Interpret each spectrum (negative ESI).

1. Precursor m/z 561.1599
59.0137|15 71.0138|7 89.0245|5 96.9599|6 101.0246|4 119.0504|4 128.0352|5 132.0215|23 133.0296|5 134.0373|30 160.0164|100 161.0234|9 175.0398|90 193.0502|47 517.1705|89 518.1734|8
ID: Losses from the precursor: CO2 to 517.1705. Low-mass fragments fit 89.0245 C3H5O3-, 71.0138 C3H3O2-, 59.0137 C2H3O2-. Energy setting: 27.5.

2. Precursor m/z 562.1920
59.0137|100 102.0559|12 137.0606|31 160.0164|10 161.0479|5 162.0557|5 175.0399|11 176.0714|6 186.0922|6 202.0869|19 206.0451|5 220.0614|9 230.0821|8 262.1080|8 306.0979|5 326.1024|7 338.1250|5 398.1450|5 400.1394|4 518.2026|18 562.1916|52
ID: Losses from the precursor: CO2 to 518.2026. Low-mass fragments fit 102.0559 C4H8NO2-, 59.0137 C2H3O2-. Energy setting: 27.5.

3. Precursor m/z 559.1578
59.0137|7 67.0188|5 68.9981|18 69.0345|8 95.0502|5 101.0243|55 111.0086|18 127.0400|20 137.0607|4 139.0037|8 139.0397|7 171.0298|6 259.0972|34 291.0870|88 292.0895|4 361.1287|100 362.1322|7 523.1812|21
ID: Losses from the precursor: HCl to 523.1812. Low-mass fragments fit 127.0400 C6H7O3-, 111.0086 C5H3O3-, 101.0243 C4H5O3-, 69.0345 C4H5O-, 67.0188 C4H3O-, 59.0137 C2H3O2-. Energy setting: 27.5.

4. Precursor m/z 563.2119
59.0137|100 [C2H3O2-] 61.9882|6 69.0346|5 [C4H5O-] 71.0137|17 [C3H3O2-] 73.0292|4 [C3H5O2-] 85.0295|5 [C4H5O2-] 89.0243|12 [C3H5O3-] 101.0243|7 [C4H5O3-] 113.0244|7 [C5H5O3-] 133.0291|5 [C8H5O2-] 134.0375|7 135.0458|6 [C8H7O2-] 151.0398|4 [C8H7O3-] 160.0164|15 161.0244|12 [C9H5O3-] 161.0449|5 175.0398|16 [C10H7O3-] 193.0499|6 341.1388|50 342.1424|4 387.1656|20 472.6595|4 503.2498|21 563.2175|19 [C28H35O12- precursor]
ID: [M-H]- of C28H36O12; a weak lead is COc1cc(C=CC(=O)OCC2OC(OCCC=CCC3C(=O)CCC3CC(=O)O)C(O)C(O)C2O)ccc1O or something close to it. Confidence 0.51. Energy setting: 27.5.
Candidates for C28H36O12 [M-H]-, with the chance of each: COc1cc(C=CC(=O)OCC2OC(OCCC=CCC3C(=O)CCC3CC(=O)O)C(O)C(O)C2O)ccc1O, p=0.19 | not listed, p=0.81

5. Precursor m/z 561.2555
59.0137|33 [C2H3O2-] 61.9883|15 71.0138|37 [C3H3O2-] 73.0294|6 [C3H5O2-] 83.0137|4 [C4H3O2-] 84.0216|29 85.0295|11 [C4H5O2-] 87.0087|7 [C3H3O3-] 89.0244|19 [C3H5O3-] 93.0345|9 [C6H5O-] 96.9601|8 101.0244|14 [C4H5O3-] 113.0244|9 [C5H5O3-] 119.0498|5 [C8H7O-] 125.0241|6 [C6H5O3-] 131.0352|4 [C5H7O4-] 135.0456|5 [C8H7O2-] 149.0455|5 [C5H9O5-] 161.0244|7 [C9H5O3-] 161.0455|4 [C6H9O5-] 163.0399|4 [C9H7O3-] 173.0453|30 [C7H9O5-] 207.1387|70 [C13H19O2-] 208.1426|4 293.0881|5 [C11H17O9-] 369.1914|16 399.1653|21 501.2339|100 [C24H37O11- (loss of C2H4O2)] 501.3035|7 502.2371|8
ID: Ion formula probably C26H41O13-. Confidence 0.78. Energy setting: 27.5.

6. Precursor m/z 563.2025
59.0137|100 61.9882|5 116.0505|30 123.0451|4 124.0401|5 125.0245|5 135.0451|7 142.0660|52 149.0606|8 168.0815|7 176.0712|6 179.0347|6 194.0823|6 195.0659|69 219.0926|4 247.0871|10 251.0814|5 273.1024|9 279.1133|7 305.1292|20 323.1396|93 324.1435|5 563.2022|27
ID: Low-mass fragments fit 142.0660 C10H8N-, 125.0245 C6H5O3-, 116.0505 C8H6N-, 59.0137 C2H3O2-. Energy setting: 27.5.

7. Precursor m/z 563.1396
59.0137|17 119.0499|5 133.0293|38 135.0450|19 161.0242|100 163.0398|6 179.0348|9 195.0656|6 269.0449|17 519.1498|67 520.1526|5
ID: Losses from the precursor: CO2 to 519.1498. Low-mass fragments fit 59.0137 C2H3O2-. Energy setting: 27.5.

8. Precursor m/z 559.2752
55.0187|4 [C3H3O-] 57.0343|5 [C3H5O-] 59.0137|58 [C2H3O2-] 61.9882|10 69.0344|4 [C4H5O-] 71.0137|100 [C3H3O2-] 72.9930|5 [C2HO3-] 73.0293|22 [C3H5O2-] 83.0137|10 [C4H3O2-] 85.0294|32 [C4H5O2-] 87.0087|6 [C3H3O3-] 89.0243|62 [C3H5O3-] 95.0137|5 [C5H3O2-] 96.9601|5 97.0294|6 [C5H5O2-] 99.0086|10 [C4H3O3-] 101.0243|51 [C4H5O3-] 113.0244|34 [C5H5O3-] 119.0348|6 [C4H7O4-] 125.0243|17 [C6H5O3-] 131.0349|16 [C5H7O4-] 143.0348|6 [C6H7O4-] 149.0454|48 [C5H9O5-] 149.0967|9 [C10H13O-] 159.0296|4 [C6H7O5-] 161.0453|51 [C6H9O5-] 191.0558|9 [C7H11O6-] 205.1594|22 [C14H21O-] 293.0873|55 367.2120|11 499.2536|55 500.2569|5
ID: Ion formula probably C27H43O12-. Confidence 0.80. Energy setting: 27.5.

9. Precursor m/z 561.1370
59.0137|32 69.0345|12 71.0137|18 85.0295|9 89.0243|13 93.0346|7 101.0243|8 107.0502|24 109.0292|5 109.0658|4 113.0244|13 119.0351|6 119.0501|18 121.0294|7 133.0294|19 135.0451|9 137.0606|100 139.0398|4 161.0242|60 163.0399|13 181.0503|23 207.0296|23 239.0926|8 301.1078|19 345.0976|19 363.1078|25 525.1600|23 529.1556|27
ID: Tentative formulas, best first: C17H31N4O13P2-, score 0.12. Losses from the precursor: HCl to 525.1600. Low-mass fragments fit 121.0294 C7H5O2-, 119.0501 C8H7O-, 119.0351 C4H7O4-, 113.0244 C5H5O3-, 107.0502 C7H7O-, 101.0243 C4H5O3-, 93.0346 C6H5O-, 89.0243 C3H5O3-, 85.0295 C4H5O2-, 71.0137 C3H3O2-, 69.0345 C4H5O-, 59.0137 C2H3O2-. Energy setting: 27.5.

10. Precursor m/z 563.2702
57.0344|5 [C3H5O-] 59.0137|77 [C2H3O2-] 61.9883|23 71.0137|53 [C3H3O2-] 73.0293|11 [C3H5O2-] 83.0140|7 [C4H3O2-] 85.0295|20 [C4H5O2-] 87.0088|6 [C3H3O3-] 89.0243|35 [C3H5O3-] 95.0137|5 [C5H3O2-] 99.0089|7 [C4H3O3-] 101.0243|36 [C4H5O3-] 107.0501|25 [C7H7O-] 113.0243|21 [C5H5O3-] 119.0349|10 [C4H7O4-] 131.0350|4 [C5H7O4-] 133.0293|6 [C8H5O2-] 149.0455|7 [C5H9O5-] 151.0401|9 [C8H7O3-] 161.0238|4 [C9H5O3-] 161.0455|12 [C6H9O5-] 161.0970|4 [C11H13O-] 161.1335|4 [C12H17-] 165.0553|5 [C9H9O3-] 175.0396|10 [C10H7O3-] 187.1118|5 193.0507|7 [C10H9O4-] 205.1236|6 [C13H17O2-] 249.1128|12 371.2070|50 459.2949|7 503.2489|100 504.2488|8
ID: Composition C26H43O13-; not identified further. Confidence 0.96. Energy setting: 27.5.

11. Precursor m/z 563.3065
59.0137|51 [C2H3O2-] 61.9882|10 71.0137|37 [C3H3O2-] 72.9930|9 [C2HO3-] 73.0294|13 [C3H5O2-] 83.0136|6 [C4H3O2-] 85.0294|17 [C4H5O2-] 89.0243|15 [C3H5O3-] 99.0086|4 [C4H3O3-] 101.0244|28 [C4H5O3-] 113.0245|12 [C5H5O3-] 119.0346|5 [C4H7O4-] 161.0454|8 [C6H9O5-] 187.1123|10 205.1232|10 [C13H17O2-] 357.2275|23 503.2854|100 504.2895|9
ID: Ion C27H47O12-, likely [M+CH3COO]- of C25H44O10; structure open. Confidence 0.85. Energy setting: 27.5.
Candidates for C25H44O10 [M+CH3COO]-, with the chance of each: CC1=C(CCC(C)OC2OC(COC3OC(C)C(O)C(O)C3O)C(O)C(O)C2O)C(C)(C)CCC1 (in silico), p=0.15 | not listed, p=0.85

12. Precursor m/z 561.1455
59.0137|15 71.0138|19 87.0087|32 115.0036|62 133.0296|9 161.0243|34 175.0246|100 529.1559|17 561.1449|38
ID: Low-mass fragments fit 115.0036 C4H3O4-, 87.0087 C3H3O3-, 71.0138 C3H3O2-, 59.0137 C2H3O2-. Energy setting: 27.5.

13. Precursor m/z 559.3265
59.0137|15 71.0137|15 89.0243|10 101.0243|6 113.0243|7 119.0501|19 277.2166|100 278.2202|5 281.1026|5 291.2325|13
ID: Low-mass fragments fit 119.0501 C8H7O-, 113.0243 C5H5O3-, 101.0243 C4H5O3-, 89.0243 C3H5O3-, 71.0137 C3H3O2-, 59.0137 C2H3O2-. Energy setting: 27.5.

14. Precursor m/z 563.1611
59.0137|9 [C2H3O2-] 71.0138|8 [C3H3O2-] 73.0293|4 [C3H5O2-] 85.0295|4 [C4H5O2-] 87.0087|35 [C3H3O3-] 89.0246|5 [C3H5O3-] 99.0088|6 [C4H3O3-] 101.0243|3 [C4H5O3-] 111.0087|8 [C5H3O3-] 112.9880|6 [C4HO4-] 138.0321|5 [C7H6O3-•] 142.9987|5 [C5H3O5-] 153.0556|7 [C8H9O3-] 161.0244|7 [C9H5O3-] 164.0474|6 [C9H8O3-•] 166.0267|3 173.0088|18 [C6H5O6-] 174.0168|5 [C6H6O6-•] 176.0474|6 [C10H8O3-•] 179.0350|10 [C9H7O4-] 179.0708|17 [C10H11O3-] 181.0506|4 [C9H9O4-] 191.0351|3 [C10H7O4-] 193.0866|6 [C11H13O3-] 194.0580|16 [C10H10O4-•] 206.0575|3 209.0816|23 [C11H13O4-] 234.0527|3 249.0770|5 [C13H13O5-] 262.0474|4 264.0631|3 265.0715|26 [C13H13O6-] 277.0717|10 [C14H13O6-] 337.0927|10 [C16H17O8-] 427.1244|13 [C19H23O11-] 563.1611|100 [C23H31O16- precursor]
ID: Ion C23H31O16-, likely [M-H]- of C23H32O16; structure open. Confidence 0.80. Energy setting: 27.5.

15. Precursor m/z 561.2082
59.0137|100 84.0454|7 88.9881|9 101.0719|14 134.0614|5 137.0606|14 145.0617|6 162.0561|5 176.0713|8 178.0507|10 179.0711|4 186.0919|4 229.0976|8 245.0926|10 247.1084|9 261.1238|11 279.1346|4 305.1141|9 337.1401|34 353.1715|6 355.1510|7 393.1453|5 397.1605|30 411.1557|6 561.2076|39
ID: Low-mass fragments fit 145.0617 C5H9N2O3-, 101.0719 C4H9N2O-, 84.0454 C4H6NO-, 59.0137 C2H3O2-. Energy setting: 27.5.

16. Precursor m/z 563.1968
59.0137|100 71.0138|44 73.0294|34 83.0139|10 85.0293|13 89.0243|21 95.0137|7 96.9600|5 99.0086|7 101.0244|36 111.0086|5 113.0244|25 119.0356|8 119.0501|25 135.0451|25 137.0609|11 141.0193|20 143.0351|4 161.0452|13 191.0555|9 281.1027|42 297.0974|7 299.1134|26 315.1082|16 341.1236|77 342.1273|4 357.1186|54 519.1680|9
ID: Tentative formulas, best first: C18H36N4O14P-, score 0.30. Low-mass fragments fit 119.0501 C8H7O-, 119.0356 C4H7O4-, 113.0244 C5H5O3-, 111.0086 C5H3O3-, 101.0244 C4H5O3-, 99.0086 C4H3O3-, 95.0137 C5H3O2-, 89.0243 C3H5O3-, 85.0293 C4H5O2-, 83.0139 C4H3O2-, 73.0294 C3H5O2-, 71.0138 C3H3O2-, 59.0137 C2H3O2-. Commonly read as 113.0244 (hexuronic acid or hexose fragment), 89.0243 (lactate), though other structures fit. Energy setting: 27.5.

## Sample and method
Species named by the depositors: Osmanthus fragrans
MS platform: Q Exactive
Dataset: Reference metabolome of Osmanthus fragrans, several tissues, redundant spectra removed
